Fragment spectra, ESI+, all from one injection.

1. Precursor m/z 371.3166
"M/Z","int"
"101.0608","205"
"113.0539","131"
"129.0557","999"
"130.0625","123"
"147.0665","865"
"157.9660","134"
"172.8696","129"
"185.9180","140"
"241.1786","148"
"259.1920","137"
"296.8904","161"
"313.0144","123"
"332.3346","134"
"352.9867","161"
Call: The ion is C22H43O4+. Much of the strong signal is not assigned to this ion. Elutes at 829 s.

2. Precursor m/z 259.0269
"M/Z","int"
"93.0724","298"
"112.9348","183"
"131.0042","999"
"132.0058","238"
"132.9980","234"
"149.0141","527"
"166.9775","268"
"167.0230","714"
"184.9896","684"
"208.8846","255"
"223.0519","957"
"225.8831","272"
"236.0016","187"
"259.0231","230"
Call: Losses from the precursor: HCl to 223.0519. No formula scored well. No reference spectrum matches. Elutes at 829 s.

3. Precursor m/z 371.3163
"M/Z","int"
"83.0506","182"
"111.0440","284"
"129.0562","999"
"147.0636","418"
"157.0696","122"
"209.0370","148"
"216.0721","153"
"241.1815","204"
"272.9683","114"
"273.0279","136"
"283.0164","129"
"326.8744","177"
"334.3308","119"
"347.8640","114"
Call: Tentative composition C22H43O4+. Much of the strong signal is not assigned to this ion. Elutes at 830 s.

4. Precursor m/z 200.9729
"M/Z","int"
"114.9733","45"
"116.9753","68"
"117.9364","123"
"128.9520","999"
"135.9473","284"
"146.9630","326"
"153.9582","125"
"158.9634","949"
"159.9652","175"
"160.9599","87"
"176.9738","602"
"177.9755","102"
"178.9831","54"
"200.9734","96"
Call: Reads as inorganic or metal-containing ion. Elutes at 830 s.

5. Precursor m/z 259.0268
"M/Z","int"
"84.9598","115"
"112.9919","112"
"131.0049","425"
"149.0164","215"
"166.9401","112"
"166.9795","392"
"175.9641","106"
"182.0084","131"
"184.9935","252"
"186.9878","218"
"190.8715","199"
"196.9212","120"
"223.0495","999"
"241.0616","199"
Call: Reads as inorganic or metal-containing ion. Elutes at 832 s.

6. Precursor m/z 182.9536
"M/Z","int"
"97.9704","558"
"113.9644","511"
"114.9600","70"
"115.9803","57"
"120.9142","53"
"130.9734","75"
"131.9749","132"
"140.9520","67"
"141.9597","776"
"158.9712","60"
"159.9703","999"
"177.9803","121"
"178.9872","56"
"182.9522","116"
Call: Reads as inorganic or metal-containing ion. Elutes at 832 s.

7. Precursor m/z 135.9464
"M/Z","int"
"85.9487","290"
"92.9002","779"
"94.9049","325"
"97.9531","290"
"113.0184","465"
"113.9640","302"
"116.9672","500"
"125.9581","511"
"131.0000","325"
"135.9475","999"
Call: Reads as inorganic or metal-containing ion. Elutes at 833 s.

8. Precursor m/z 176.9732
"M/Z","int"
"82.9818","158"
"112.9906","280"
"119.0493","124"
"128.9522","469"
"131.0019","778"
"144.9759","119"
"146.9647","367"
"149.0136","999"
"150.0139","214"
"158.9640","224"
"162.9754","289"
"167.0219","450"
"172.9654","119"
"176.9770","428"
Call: Losses from the precursor: H2O to 158.9640. No formula scored well. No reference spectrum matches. Elutes at 834 s.

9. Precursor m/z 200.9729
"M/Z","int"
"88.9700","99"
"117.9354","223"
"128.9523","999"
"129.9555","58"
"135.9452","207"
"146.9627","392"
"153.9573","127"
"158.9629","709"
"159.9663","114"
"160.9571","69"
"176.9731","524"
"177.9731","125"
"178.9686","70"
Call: Reads as inorganic or metal-containing ion. Elutes at 836 s.

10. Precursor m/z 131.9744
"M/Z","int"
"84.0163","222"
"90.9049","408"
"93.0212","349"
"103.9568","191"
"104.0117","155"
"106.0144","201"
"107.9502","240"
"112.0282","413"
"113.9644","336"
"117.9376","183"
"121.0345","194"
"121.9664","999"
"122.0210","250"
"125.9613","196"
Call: Reads as inorganic or metal-containing ion. A better scan would help confirm this. Elutes at 838 s.

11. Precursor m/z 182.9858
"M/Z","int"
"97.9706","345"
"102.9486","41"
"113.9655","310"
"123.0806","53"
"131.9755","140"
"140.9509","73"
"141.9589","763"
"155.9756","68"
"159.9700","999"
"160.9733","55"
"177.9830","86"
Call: Reads as inorganic or metal-containing ion. Elutes at 838 s.

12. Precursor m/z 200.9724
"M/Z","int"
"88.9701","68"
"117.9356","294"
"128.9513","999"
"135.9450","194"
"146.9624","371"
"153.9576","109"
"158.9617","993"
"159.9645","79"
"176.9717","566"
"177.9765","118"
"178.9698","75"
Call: Reads as inorganic or metal-containing ion. Elutes at 840 s.

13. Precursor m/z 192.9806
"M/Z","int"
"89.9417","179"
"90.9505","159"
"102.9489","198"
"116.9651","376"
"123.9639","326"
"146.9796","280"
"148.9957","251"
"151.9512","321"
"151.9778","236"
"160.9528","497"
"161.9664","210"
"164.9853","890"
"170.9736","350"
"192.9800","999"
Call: Reads as inorganic or metal-containing ion. Elutes at 841 s.

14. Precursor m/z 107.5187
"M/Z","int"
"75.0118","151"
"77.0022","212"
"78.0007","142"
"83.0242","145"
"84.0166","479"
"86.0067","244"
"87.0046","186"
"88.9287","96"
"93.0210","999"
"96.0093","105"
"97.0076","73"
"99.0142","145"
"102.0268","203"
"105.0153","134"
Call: No formula scored well. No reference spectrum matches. Elutes at 841 s.

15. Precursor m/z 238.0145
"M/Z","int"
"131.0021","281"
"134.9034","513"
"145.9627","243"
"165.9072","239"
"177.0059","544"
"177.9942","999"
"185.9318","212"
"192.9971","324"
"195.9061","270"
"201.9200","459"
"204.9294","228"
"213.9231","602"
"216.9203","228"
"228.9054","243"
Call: Reads as inorganic or metal-containing ion. Elutes at 841 s.

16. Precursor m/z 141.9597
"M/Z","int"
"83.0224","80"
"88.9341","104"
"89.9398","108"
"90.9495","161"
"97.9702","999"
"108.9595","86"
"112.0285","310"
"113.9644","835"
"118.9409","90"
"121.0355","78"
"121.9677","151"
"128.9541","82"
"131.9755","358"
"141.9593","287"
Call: Reads as inorganic or metal-containing ion. Elutes at 842 s.

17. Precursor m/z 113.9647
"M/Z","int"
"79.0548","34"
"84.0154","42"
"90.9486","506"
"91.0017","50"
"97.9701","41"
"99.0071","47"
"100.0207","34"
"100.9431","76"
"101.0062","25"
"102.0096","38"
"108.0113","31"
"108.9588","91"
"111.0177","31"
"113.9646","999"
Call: Probably not a sample metabolite as such: iron adduct ion, FeC2H4NO+. A better scan would help confirm this. Elutes at 842 s.

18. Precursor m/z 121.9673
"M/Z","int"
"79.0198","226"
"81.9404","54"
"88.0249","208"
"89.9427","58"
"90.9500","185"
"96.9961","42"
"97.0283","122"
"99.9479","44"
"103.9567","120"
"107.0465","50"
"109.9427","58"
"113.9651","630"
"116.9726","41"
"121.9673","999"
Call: Reads as inorganic or metal-containing ion. Elutes at 842 s.

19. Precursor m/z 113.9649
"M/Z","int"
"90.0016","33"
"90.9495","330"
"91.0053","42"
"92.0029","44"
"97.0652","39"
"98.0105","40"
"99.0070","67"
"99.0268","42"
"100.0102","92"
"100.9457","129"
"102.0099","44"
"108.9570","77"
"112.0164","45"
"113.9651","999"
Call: Reads as inorganic or metal-containing ion. A better scan would help confirm this. Elutes at 843 s.

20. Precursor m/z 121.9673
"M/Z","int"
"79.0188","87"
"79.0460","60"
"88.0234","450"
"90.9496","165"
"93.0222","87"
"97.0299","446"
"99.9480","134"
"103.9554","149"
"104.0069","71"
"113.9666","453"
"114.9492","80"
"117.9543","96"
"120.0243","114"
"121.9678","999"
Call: Reads as inorganic or metal-containing ion. A better scan would help confirm this. Elutes at 843 s.

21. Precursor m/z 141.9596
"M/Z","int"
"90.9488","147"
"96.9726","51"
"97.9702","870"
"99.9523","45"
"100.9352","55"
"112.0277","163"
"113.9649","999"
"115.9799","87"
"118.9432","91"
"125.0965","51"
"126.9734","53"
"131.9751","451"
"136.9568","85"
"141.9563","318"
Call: Reads as inorganic or metal-containing ion. Elutes at 844 s.

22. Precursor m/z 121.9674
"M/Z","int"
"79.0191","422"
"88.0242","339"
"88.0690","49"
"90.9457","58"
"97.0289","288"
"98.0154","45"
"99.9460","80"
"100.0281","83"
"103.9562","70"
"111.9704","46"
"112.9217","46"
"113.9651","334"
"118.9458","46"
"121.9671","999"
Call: Reads as inorganic or metal-containing ion. A better scan would help confirm this. Elutes at 844 s.

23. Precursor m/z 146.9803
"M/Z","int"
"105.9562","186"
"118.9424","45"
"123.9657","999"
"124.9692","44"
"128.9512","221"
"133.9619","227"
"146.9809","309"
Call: Reads as inorganic or metal-containing ion. Elutes at 844 s.

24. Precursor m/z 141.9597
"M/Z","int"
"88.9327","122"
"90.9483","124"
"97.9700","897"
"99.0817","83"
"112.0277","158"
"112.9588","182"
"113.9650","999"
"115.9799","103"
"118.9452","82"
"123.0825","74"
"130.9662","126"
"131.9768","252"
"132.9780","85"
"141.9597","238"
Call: Reads as inorganic or metal-containing ion. Elutes at 845 s.

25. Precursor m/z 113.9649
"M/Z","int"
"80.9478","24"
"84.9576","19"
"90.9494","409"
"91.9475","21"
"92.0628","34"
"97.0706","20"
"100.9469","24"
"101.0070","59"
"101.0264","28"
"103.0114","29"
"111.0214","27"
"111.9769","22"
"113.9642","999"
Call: Reads as inorganic or metal-containing ion. A better scan would help confirm this. Elutes at 845 s.

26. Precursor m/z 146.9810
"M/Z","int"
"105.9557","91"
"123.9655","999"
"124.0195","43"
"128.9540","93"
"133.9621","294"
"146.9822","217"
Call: Reads as inorganic or metal-containing ion. Elutes at 845 s.

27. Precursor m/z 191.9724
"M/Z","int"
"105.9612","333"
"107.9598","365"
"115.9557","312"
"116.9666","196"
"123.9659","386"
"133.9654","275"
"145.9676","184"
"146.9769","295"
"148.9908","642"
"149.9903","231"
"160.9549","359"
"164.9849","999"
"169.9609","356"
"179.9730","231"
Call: Reads as inorganic or metal-containing ion. Elutes at 845 s.

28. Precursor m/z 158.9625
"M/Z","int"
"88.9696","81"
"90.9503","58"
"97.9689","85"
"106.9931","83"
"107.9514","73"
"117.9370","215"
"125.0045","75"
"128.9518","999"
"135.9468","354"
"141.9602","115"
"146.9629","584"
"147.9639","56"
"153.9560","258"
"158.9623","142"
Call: Reads as inorganic or metal-containing ion. Elutes at 846 s.

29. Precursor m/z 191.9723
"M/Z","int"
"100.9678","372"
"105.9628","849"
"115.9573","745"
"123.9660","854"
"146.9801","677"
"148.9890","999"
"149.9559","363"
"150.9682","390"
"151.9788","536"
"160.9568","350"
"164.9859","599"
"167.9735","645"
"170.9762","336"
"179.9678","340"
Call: Reads as inorganic or metal-containing ion. Elutes at 846 s.

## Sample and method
MS platform: maXis 4G
Run type: blank
Data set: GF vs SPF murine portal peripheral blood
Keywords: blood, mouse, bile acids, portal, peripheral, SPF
